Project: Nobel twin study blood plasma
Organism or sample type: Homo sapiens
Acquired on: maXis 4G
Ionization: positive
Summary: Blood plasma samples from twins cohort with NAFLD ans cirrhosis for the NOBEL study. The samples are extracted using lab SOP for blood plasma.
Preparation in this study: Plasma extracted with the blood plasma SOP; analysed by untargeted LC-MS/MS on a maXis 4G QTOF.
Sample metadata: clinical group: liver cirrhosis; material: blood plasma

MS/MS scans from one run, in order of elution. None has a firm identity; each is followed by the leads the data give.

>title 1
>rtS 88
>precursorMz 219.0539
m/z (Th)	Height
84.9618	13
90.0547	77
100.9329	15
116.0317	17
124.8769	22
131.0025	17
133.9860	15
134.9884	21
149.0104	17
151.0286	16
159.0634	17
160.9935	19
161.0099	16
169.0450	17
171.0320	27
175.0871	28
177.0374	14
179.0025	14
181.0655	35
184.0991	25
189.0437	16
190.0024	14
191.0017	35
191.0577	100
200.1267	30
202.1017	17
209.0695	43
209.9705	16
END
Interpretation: Precursor loses CO to 191.0577, CH2O to 189.0437. Low-mass fragments fit 90.0547 C3H8NO2+.

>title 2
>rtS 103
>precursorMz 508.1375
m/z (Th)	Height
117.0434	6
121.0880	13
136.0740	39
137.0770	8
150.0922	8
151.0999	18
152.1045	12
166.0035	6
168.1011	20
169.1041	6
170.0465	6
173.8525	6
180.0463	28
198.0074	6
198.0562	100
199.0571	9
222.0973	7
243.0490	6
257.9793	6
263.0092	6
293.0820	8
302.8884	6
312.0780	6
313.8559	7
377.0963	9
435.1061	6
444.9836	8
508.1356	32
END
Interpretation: Tentative composition C22H26N3O9S+.

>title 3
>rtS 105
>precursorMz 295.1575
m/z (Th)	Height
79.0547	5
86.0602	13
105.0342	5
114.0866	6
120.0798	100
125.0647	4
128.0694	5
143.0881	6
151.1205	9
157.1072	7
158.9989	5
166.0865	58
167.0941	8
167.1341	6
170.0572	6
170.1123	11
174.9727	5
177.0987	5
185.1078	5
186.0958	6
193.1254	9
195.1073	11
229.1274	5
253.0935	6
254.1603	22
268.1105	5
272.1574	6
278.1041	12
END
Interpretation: Low-mass fragments fit 157.1072 C6H13N4O+, 120.0798 C8H10N+, 86.0602 C4H8NO+. Often a marker: 120.0798 (phenylalanine immonium); isomers are possible.

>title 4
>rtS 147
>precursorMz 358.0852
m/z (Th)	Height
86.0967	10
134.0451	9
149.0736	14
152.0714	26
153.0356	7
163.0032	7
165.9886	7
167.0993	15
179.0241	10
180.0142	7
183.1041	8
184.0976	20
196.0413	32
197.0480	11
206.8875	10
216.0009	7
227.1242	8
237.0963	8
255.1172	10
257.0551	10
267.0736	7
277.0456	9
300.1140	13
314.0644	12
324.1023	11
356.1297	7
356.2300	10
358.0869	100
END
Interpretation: Low-mass fragments fit 134.0451 C5H4N5+.

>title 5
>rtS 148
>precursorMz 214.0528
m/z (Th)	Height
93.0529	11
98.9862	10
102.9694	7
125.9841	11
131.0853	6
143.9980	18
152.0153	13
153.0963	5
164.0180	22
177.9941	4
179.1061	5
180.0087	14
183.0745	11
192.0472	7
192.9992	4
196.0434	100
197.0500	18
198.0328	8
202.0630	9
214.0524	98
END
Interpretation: Tentative composition C9H12NO3S+. This spectrum alone may not be enough to confirm it.

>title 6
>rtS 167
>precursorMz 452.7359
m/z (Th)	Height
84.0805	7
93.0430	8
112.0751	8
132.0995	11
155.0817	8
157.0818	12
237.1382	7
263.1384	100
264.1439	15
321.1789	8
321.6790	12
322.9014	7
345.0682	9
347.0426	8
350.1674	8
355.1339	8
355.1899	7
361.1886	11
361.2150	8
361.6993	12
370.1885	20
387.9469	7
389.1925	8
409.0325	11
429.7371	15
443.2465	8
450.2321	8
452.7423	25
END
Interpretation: Low-mass fragments fit 112.0751 C6H10NO+, 84.0805 C5H10N+.

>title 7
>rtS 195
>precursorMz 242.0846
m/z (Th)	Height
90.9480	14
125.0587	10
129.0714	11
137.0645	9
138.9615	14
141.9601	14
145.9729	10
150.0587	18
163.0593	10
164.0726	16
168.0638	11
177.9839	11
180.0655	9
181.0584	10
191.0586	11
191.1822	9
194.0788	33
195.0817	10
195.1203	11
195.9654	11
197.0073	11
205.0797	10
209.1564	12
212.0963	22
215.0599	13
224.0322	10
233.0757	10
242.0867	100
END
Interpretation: Low-mass fragments fit 163.0593 C6H11O5+, 125.0587 C7H9O2+. Often a marker: 163.0593 (hexose oxonium); isomers are possible.

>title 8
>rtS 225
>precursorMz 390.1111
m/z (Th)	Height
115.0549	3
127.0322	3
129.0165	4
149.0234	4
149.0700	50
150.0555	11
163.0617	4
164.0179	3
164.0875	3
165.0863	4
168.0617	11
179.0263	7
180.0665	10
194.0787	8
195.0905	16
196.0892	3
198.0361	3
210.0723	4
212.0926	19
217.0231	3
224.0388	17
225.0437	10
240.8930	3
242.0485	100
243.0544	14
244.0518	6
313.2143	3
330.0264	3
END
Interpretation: Tentative composition C18H20N3O5S+.

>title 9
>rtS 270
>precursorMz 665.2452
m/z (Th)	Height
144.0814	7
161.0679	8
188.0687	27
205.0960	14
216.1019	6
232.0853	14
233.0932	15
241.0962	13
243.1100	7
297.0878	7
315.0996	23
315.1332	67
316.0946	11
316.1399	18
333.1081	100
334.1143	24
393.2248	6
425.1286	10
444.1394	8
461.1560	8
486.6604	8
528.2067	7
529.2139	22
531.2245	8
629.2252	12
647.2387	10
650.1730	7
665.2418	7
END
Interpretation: Ranked ion formulas (unconfirmed): C34H41N4O6S2+ (score 0.24, explains 89%).

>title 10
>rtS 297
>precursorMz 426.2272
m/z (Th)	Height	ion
79.0573	9
121.0989	6
123.9618	10
124.0390	100	C6H6NO2+
135.1136	11
147.1192	8
151.0774	6
153.0332	6
175.9027	6
185.1230	7
189.0925	7
216.1699	6
217.0825	7
237.0236	6
239.1516	8
239.1855	11
243.0975	9
285.1854	13
293.0330	6
298.9650	6
324.2284	6
337.0749	7
361.1222	6
365.1110	7
386.1551	10
424.1346	7
424.2067	7
426.2261	50	C25H32NO5+ precursor
END
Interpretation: Tentative composition C25H32NO5+. Confidence 0.57.

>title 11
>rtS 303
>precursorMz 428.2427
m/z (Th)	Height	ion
124.0384	100	C6H6NO2+
125.0405	6
135.1150	3
148.0563	2
162.1356	2
169.0472	2
169.1059	2
174.0889	2
182.0627	3
229.9450	3
241.1956	8
243.1871	2
245.1150	2
259.1311	2
260.9151	3
261.1688	3
264.2437	3
265.9862	2
269.1860	2
287.2031	6
301.0770	2
363.2133	2
365.0905	3
410.1393	2
410.2321	4
428.2415	44	C25H34NO5+ precursor
END
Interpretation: Likely formula C25H33NO5 ([M+H]+, ion C25H34NO5+). Class: Steroids and steroid derivatives. Confidence 0.71.

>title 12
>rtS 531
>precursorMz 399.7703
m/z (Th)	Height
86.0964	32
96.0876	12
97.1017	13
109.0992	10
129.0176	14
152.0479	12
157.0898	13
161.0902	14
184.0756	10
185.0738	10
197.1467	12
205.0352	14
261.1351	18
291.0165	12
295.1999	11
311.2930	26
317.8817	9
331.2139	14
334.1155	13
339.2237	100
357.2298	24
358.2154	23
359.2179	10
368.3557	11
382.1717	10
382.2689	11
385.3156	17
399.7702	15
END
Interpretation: Low-mass fragments fit 129.0176 C5H5O4+, 86.0964 C5H12N+.

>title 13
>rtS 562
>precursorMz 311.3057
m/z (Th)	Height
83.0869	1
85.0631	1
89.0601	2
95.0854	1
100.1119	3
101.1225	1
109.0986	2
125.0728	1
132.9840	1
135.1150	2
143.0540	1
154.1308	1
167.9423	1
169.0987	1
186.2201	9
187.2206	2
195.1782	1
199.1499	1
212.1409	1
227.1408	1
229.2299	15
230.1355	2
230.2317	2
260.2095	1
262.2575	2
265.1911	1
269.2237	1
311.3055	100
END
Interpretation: The ion is C19H39N2O+. This scan alone may not settle the call.

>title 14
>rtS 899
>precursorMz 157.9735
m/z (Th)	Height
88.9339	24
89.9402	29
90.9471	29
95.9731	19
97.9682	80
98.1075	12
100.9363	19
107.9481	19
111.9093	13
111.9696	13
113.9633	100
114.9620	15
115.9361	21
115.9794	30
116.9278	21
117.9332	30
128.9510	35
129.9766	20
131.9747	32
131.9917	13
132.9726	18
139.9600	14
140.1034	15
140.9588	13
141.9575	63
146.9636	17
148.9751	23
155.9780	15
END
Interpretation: Likely inorganic or metal-containing ion. Confidence 0.65.
